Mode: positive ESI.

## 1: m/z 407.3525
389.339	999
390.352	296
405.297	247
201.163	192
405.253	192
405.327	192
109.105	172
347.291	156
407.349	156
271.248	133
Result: Ion formula probably C26H47O3+. RT = 5.0 min

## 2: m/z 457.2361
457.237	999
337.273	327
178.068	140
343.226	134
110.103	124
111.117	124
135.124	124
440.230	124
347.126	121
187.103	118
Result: Fragments with one fitting formula: 111.117 C8H15+. RT = 4.6 min

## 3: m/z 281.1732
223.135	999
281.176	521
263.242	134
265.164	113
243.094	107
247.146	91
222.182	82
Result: Ion formula probably C14H26NaO4+. RT = 4.3 min

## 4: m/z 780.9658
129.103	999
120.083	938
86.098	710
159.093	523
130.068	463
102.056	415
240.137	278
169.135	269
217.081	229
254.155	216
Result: Fragments with one fitting formula: 169.135 C9H17N2O+, 102.056 C4H8NO2+. RT = 3.6 min

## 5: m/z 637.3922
165.091	999	C10H13O2+
443.344	150
166.095	131
444.367	111
416.361	102
342.308	93
535.202	86
616.108	86
446.341	82
551.311	82
Result: Ion formula probably C35H57O10+. Another ion of the same compound would help confirm this. Confidence 0.51. RT = 4.8 min

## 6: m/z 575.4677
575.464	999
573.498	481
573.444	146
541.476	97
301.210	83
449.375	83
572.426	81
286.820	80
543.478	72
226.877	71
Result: No confident match or formula. RT = 6.3 min

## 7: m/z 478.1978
478.197	999	precursor
450.203	586	C25H28N3O5+ (CO lost)
460.182	293
297.136	190	C15H21O6+
121.102	179	C9H13+
245.074	134	C16H9N2O+
199.110	121	C12H13N3+•
383.082	121
390.180	121
450.158	117
Result: Ion formula probably C26H28N3O6+. Confidence 0.54. RT = 3.8 min

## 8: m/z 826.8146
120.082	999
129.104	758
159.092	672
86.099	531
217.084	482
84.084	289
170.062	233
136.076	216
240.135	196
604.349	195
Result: Fragments with one fitting formula: 159.092 C10H11N2+, 129.104 C6H13N2O+, 120.082 C8H10N+. RT = 3.6 min

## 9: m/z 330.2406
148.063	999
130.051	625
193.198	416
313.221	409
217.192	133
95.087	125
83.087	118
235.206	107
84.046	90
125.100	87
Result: Ion formula probably C16H32N3O4+. RT = 4.0 min

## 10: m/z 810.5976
184.074	999	C5H15NO4P+
810.601	340	precursor
185.077	60
146.983	48
807.550	48
809.021	46
806.563	37
325.158	31
Result: Ion C46H85NO8P+, likely [M+H]+ of C46H84NO8P; structure open. Likely class: Glycerophospholipids. A better scan would help confirm this. Confidence 0.91. RT = 6.4 min

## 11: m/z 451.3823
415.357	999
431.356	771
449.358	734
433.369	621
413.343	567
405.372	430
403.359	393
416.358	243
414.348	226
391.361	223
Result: Mass differences fit C2H4O2 to 391.361. RT = 5.6 min

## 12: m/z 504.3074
461.264	999	C21H43NaO7P+ (C2H5N lost)
504.309	885	precursor
502.328	337
462.266	221
341.304	195
347.253	114
317.215	111
501.327	111
502.132	105
317.248	103
Result: Tentatively the lipid LPE 18:0 (C23H48NO7P, [M+Na]+). Confidence 0.51. RT = 4.7 min

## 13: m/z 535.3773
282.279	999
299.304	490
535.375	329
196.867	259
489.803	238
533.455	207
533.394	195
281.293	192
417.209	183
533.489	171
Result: Ion formula C33H52NaO4+; adduct and structure open. Another ion of the same compound would help confirm this. Much of the strong signal is not assigned to this ion. RT = 6.4 min

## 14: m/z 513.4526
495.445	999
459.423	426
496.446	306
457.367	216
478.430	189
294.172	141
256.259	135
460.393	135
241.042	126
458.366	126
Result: Ion formula C31H61O5+; adduct and structure open. RT = 6.0 min

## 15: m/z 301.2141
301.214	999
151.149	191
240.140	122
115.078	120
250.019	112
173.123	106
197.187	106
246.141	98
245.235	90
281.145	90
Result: Ion formula probably C18H30NaO2+. Another ion of the same compound would help confirm this. RT = 5.1 min

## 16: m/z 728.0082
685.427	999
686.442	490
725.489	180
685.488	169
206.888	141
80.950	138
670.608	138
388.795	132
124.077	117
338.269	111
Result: Fragments with one fitting formula: 124.077 C7H10NO+. RT = 7.0 min

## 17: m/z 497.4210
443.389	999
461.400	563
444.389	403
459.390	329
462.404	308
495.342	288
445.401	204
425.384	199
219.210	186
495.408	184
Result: Mass differences fit 2 H2O to 461.400, 3 H2O to 443.389. RT = 5.7 min

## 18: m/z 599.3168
339.292	999	C21H39O3+
581.309	146	C27H50O11P+ (H2O lost)
155.016	93
335.069	83
333.152	78
111.117	76	C8H15+
511.175	76
419.266	71	C21H39O8+
315.132	68
340.295	66
Result: Tentatively the lipid LPI 18:1 (C27H51O12P, [M+H]+). A better scan would help confirm this. Confidence 0.66. RT = 4.5 min

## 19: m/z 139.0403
121.030	999	C7H5O2+ (H2O lost)
139.040	379	precursor
122.034	149
Result: Tentatively Salicylic acid, O=C(O)c1ccccc1O (C7H6O3, [M+H]+). Confidence 0.52. RT = 2.8 min.
Chance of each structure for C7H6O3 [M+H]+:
  Salicylic acid, O=C(O)c1ccccc1O (52%)
  4-Hydroxybenzoic acid, O=C(O)c1ccc(O)cc1 (9%)
  other (39%)

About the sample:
Sample origin: Homo sapiens
Acquired on: maXis
Study: DrugMetabolism
Tags: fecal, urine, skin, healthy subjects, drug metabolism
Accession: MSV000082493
